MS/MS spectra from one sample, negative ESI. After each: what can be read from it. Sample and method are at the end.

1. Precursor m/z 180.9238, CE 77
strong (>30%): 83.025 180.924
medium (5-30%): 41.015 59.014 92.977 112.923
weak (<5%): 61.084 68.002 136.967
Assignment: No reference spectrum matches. No confident formula. RT 10.4 min.

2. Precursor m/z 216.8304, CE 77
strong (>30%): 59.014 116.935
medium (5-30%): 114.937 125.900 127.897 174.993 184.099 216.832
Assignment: Reads as inorganic or metal-containing ion. The spectrum may be mixed. RT 10.2 min.

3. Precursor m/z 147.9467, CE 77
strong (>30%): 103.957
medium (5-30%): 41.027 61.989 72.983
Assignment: Reads as inorganic or metal-containing ion. RT 10.1 min.

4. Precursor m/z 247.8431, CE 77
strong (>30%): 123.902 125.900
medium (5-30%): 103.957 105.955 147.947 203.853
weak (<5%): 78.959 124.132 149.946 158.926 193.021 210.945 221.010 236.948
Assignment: Reads as inorganic or metal-containing ion. RT 10.0 min.

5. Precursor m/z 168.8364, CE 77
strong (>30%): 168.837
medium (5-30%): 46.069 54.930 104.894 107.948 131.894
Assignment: Reads as inorganic or metal-containing ion. RT 10.3 min.

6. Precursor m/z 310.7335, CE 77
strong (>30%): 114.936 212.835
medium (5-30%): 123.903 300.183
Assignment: Reads as inorganic or metal-containing ion. RT 10.0 min.

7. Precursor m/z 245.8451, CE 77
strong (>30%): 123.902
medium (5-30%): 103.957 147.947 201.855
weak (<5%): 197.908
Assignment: Reads as inorganic or metal-containing ion. RT 10.0 min.

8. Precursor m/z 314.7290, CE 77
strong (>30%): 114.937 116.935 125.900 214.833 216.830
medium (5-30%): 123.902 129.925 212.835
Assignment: Reads as inorganic or metal-containing ion. RT 10.0 min.

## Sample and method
Mass spectrometer: Thermo Orbitrap Exploris 240
Run type: blank
This injection: material: Bacterial cells
Study: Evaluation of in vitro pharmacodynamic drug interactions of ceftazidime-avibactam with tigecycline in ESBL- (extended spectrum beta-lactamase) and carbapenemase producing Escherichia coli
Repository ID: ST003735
